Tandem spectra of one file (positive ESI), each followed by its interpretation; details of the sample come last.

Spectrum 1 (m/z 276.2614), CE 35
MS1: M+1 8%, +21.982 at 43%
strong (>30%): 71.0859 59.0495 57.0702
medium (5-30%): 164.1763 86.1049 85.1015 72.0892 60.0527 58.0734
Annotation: Likely formula C16H34O3 ([M+H]+, ion C16H35O3+). What was isolated is the M+1 isotope of that ion. (p = 0.92). Retention time: 6.3 min.

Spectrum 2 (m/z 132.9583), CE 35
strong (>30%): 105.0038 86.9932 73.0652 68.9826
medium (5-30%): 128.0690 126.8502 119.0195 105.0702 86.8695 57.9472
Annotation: Unknown. The spectrum may be mixed. Retention time: 6.3 min.

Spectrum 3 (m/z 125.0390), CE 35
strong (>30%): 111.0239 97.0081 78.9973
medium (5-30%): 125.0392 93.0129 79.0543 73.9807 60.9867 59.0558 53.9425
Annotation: Reads as aluminium adduct ion (AlC2H10O4+). (p = 0.86). Retention time: 6.3 min.

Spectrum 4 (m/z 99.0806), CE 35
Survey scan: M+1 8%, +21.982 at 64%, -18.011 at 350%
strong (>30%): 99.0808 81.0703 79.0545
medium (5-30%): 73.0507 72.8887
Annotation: Likely formula C6H10O ([M+H]+, ion C6H11O+). (p = 0.78). Retention time: 6.3 min.
Annotated peaks: 99.0808: C6H11O+ precursor | 81.0703: C6H9+ loss of H2O
Chance of each structure for C6H10O [M+H]+: Cyclohexanone, O=C1CCCCC1 0.13 | 4-Hexenal, CC=CCCC=O 0.11 | 5-Hexene-2-one, C=CCCC(C)=O 0.04 | something else 0.72

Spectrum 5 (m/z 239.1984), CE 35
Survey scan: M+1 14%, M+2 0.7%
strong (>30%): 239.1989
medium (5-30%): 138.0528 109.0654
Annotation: Ion formula C13H28NaO2+; adduct and structure open. Another ion of the same compound would help confirm this. Retention time: 6.3 min.

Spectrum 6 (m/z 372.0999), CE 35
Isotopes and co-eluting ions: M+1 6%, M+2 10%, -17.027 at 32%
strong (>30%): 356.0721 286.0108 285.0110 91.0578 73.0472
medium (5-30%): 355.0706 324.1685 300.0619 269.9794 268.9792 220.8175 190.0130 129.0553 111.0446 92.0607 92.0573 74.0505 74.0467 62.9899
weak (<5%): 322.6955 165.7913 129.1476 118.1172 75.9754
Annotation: Low-mass fragments fit 129.0553 C6H9O3+, 111.0446 C6H7O2+. Retention time: 6.3 min.

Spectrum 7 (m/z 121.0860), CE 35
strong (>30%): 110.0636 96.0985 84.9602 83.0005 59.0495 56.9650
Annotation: Likely formula C5H12O3 ([M+H]+, ion C5H13O3+). Much of the strong signal is not assigned to this ion. The spectrum may be mixed. Retention time: 6.3 min.

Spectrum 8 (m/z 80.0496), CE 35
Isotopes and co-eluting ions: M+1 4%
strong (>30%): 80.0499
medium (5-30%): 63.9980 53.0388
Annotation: Ion formula probably C5H6N+. Retention time: 6.3 min.

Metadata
Species: Vibrio cholerae
Instrument: Thermo Fusion Orbitrap
Run details: material: bacterial cells; method: rp pos; strain: N16961 background; factor: mutanat; sample source: Bacterial origin
Title: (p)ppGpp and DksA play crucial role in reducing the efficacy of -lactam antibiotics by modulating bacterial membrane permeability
